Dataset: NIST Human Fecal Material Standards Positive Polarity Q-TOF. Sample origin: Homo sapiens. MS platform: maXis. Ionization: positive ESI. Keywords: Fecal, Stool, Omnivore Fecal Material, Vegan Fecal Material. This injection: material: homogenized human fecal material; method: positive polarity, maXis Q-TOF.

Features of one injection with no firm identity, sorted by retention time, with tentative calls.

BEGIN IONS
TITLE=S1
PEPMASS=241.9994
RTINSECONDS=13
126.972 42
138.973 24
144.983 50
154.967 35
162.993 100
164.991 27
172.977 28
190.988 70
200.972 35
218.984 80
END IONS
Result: Likely inorganic or metal-containing ion.

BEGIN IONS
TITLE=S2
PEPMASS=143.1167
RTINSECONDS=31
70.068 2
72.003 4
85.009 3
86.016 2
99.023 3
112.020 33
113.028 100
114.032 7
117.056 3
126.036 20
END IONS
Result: Tentative composition C7H15N2O+. May be an in-source fragment. Some main peaks are unassigned, so the spectrum may be mixed.

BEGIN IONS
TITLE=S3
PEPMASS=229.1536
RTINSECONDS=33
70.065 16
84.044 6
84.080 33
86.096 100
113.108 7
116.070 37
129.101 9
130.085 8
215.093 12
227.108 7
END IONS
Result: Ion C11H21N2O3+, likely [M+H]+ of C11H20N2O3; structure open.
Peaks:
70.065: C4H8N+
84.044: C4H6NO+
84.080: C5H10N+
86.096: C5H12N+
116.070: C5H10NO2+
129.101: C6H13N2O+
130.085: C6H12NO2+ (C5H9NO lost)

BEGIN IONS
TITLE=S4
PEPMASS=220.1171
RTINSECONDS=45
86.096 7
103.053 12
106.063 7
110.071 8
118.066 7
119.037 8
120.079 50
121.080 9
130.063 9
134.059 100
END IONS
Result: Tentatively pantothenic acid, CC(C)(CO)C(O)C(=O)NCCC(=O)O or a related isomer (C9H17NO5, [M+H]+). This scan alone may not settle the call.
Peaks:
86.096: C5H12N+
103.053: C8H7+
134.059: C8H8NO+ (CH10O4 lost)
Structure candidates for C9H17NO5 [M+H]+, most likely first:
pantothenic acid, CC(C)(CO)C(O)C(=O)NCCC(=O)O, p=42%
other, p=58%

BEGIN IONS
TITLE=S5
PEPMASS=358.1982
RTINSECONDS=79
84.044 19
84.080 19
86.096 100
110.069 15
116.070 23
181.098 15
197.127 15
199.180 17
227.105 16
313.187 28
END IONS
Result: Ion C16H28N3O6+, likely [M+H]+ of C16H27N3O6; structure open. This scan alone may not settle the call.
Peaks:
84.044: C4H6NO+
84.080: C5H10N+
86.096: C5H12N+
116.070: C5H10NO2+
197.127: C10H17N2O2+
199.180: C11H23N2O+
227.105: C15H15O2+

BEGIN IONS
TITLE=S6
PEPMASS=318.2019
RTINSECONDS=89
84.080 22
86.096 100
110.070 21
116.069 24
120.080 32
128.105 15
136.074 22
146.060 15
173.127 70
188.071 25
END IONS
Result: Ion C14H28N3O5+, likely [M+H]+ of C14H27N3O5; structure open. This scan alone may not settle the call.
Peaks:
84.080: C5H10N+
86.096: C5H12N+
110.070: C5H8N3+
116.069: C5H10NO2+
128.105: C7H14NO+
136.074: C8H10NO+
173.127: C8H17N2O2+
Structure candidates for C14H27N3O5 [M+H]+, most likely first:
Ser-Ile-Val, CCC(C)C(NC(=O)C(N)CO)C(=O)NC(C(=O)O)C(C)C, p=5%
Ser-Leu-Val, CC(C)CC(NC(=O)C(N)CO)C(=O)NC(C(=O)O)C(C)C, p=4%
Leu-Ser-Val, CC(C)CC(N)C(=O)NC(CO)C(=O)NC(C(=O)O)C(C)C, p=3%
other, p=88%

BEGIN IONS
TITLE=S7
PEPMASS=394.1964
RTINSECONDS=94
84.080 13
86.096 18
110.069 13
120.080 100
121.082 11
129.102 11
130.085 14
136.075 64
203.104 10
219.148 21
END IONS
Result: Ion C19H28N3O6+, likely [M+H]+ of C19H27N3O6; structure open.
Peaks:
84.080: C5H10N+
86.096: C5H12N+
110.069: C5H8N3+
129.102: C6H13N2O+
130.085: C6H12NO2+
136.075: C8H10NO+
203.104: C13H15O2+
219.148: C13H19N2O+

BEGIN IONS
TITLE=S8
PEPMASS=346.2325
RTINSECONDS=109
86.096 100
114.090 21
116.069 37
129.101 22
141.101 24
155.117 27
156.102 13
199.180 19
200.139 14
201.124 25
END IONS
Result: Ion C16H32N3O5+, likely [M+H]+ of C16H31N3O5; structure open.
Peaks:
86.096: C5H12N+
114.090: C6H12NO+
116.069: C5H10NO2+
129.101: C6H13N2O+
141.101: C7H13N2O+
155.117: C8H15N2O+
199.180: C11H23N2O+
